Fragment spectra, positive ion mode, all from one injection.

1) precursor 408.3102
    [81.0702, 92] (C6H9+)
    [95.0856, 80] (C7H11+)
    [105.0700, 69] (C8H9+)
    [145.1013, 83] (C11H13+)
    [159.1169, 153] (C12H15+)
    [161.1327, 74] (C12H17+)
    [199.1480, 72] (C15H19+)
    [213.1638, 121] (C16H21+)
    [337.2529, 72] (C24H33O+ (H9NO3 lost))
    [353.2477, 87]
    [355.2633, 999] (C24H35O2+ (2 H2O + NH3 lost))
    [356.2669, 285]
    [373.2740, 320] (C24H37O3+ (H2O + NH3 lost))
    [374.2778, 87]
ID: [M+NH4]+ of C24H38O4; a weak lead is 7alpha-hydroxy-3-oxo-5beta-cholan-24-oate, CC(CCC(=O)O)C1CCC2C3C(O)CC4CC(=O)CCC4(C)C3CCC12C or something close to it. Elutes at 3.9 min.
Chance of each structure for C24H38O4 [M+NH4]+: Apocholic acid, CC(CCC(=O)O)C1CCC2=C3CCC4CC(O)CCC4(C)C3CC(O)C21C, p=30%; 7alpha-hydroxy-3-oxo-5beta-cholan-24-oate, CC(CCC(=O)O)C1CCC2C3C(O)CC4CC(=O)CCC4(C)C3CCC12C, p=12%; not listed, p=58%

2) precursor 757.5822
    [72.0811, 268] (C4H10N+)
    [81.0701, 42] (C6H9+)
    [147.0803, 47] (C10H11O+)
    [175.0758, 53] (C11H11O2+)
    [245.1897, 95] (C17H25O+)
    [255.1745, 47] (C18H23O+)
    [273.1848, 64] (C18H25O2+)
    [290.2108, 74] (C18H28NO2+)
    [344.2584, 278] (C22H34NO2+)
    [345.2628, 54]
    [361.2851, 825] (C22H37N2O2+)
    [362.2889, 168]
    [379.2957, 999] (C22H39N2O3+)
    [380.2990, 220]
ID: Tentative composition C44H77N4O6+. Elutes at 3.9 min.

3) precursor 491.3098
    [84.0809, 999] (C5H10N+)
    [86.0965, 634] (C5H12N+)
    [116.0706, 187] (C5H10NO2+)
    [128.0707, 272] (C6H10NO2+)
    [128.1068, 146] (C7H14NO+)
    [130.0863, 485] (C6H12NO2+)
    [166.1591, 222] (C11H20N+)
    [183.1855, 207] (C11H23N2+)
    [234.1488, 159] (C14H20NO2+)
    [255.1703, 326] (C13H23N2O3+)
    [327.1947, 186] (C21H27O3+)
    [473.3010, 794] (C27H41N2O5+ (H2O lost))
    [474.3040, 266]
    [491.3090, 145] (C27H43N2O6+ precursor)
ID: Tentative composition C27H43N2O6+. Elutes at 4.0 min.

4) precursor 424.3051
    [227.1430, 82] (C16H19O+)
    [235.1482, 136]
    [245.1534, 156]
    [253.1585, 154]
    [271.1690, 240]
    [317.2261, 175]
    [335.2369, 440] (C24H31O+ (H11NO4 lost))
    [336.2397, 128]
    [353.2477, 999] (C24H33O2+ (H9NO3 lost))
    [354.2512, 291]
    [371.2581, 456] (C24H35O3+ (2 H2O + NH3 lost))
    [372.2617, 142]
    [389.2686, 252] (C24H37O4+ (H2O + NH3 lost))
    [390.2715, 84]
ID: Tentatively 7-Ketodeoxycholic acid, CC(CCC(=O)O)C1CCC2C3C(=O)CC4CC(O)CCC4(C)C3CC(O)C12C (C24H38O5, [M+NH4]+). Elutes at 4.0 min.
Chance of each structure for C24H38O5 [M+NH4]+: 7-Ketodeoxycholic acid, CC(CCC(=O)O)C1CCC2C3C(=O)CC4CC(O)CCC4(C)C3CC(O)C12C, p=67%; not listed, p=33%

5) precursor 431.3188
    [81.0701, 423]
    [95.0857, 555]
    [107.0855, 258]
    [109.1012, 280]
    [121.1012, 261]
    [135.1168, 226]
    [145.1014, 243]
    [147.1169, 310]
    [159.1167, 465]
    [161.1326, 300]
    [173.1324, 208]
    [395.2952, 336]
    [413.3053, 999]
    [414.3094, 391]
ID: Fragments with one fitting formula: 173.1324 C13H17+, 161.1326 C12H17+, 159.1167 C12H15+, 147.1169 C11H15+, 145.1014 C11H13+, 135.1168 C10H15+, 121.1012 C9H13+, 109.1012 C8H13+, 107.0855 C8H11+, 95.0857 C7H11+, 81.0701 C6H9+. Elutes at 4.0 min.

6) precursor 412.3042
    [70.0655, 51] (C4H8N+)
    [81.0703, 67] (C6H9+)
    [95.0853, 70] (C7H11+)
    [107.0853, 43] (C8H11+)
    [109.1015, 62] (C8H13+)
    [118.0863, 999] (C5H12NO2+)
    [121.1010, 42] (C9H13+)
    [159.1171, 46] (C12H15+)
    [395.2924, 63]
    [412.3088, 144] (C23H42NO5+ precursor)
ID: Tentative composition C23H42NO5+. Elutes at 4.0 min.

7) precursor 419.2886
    [67.0545, 34] (C5H7+)
    [71.0857, 64] (C5H11+)
    [81.0700, 63] (C6H9+)
    [95.0857, 104] (C7H11+)
    [97.1009, 34] (C7H13+)
    [109.1010, 73] (C8H13+)
    [121.1008, 64] (C9H13+)
    [124.0392, 58] (C6H6NO2+)
    [133.1011, 29] (C10H13+)
    [135.1161, 30] (C10H15+)
    [147.1169, 30] (C11H15+)
    [161.1324, 30] (C12H17+)
    [277.2151, 92]
    [419.2866, 999] (C22H40N2NaO4+ precursor)
ID: Tentative composition C22H40N2NaO4+. Another ion of the same compound would help confirm this. Elutes at 4.0 min.

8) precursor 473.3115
    [95.0857, 40] (C7H11+)
    [431.2768, 999] (C24H37N3O4+•)
    [432.2802, 401]
    [433.2835, 68]
    [473.3050, 190]
ID: Tentative composition C26H41N4O4+. The call may need more than this one scan. Elutes at 4.0 min.
Chance of each structure for C13H20N2O2 [2M+H]+: N-(4-aminobutyl)-3-(4-hydroxyphenyl)propanimidic acid, NCCCCNC(=O)CCc1ccc(O)cc1, p=14%; N-(4-aminobutyl)-3-(2-hydroxyphenyl)propanamide, NCCCCNC(=O)CCc1ccccc1O, p=9%; N-(4-aminobutyl)-3-phenoxypropanamide, NCCCCNC(=O)CCOc1ccccc1, p=7%; not listed, p=70%

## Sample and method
Organism or sample type: Mus musculus
Acquired on: Q Exactive
Sample: method: C18 UHPLC, Q Exactive, positive mode; strain: C57BL/6N; material: feces
Study: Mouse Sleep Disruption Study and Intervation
Tags: Sleep Disruption
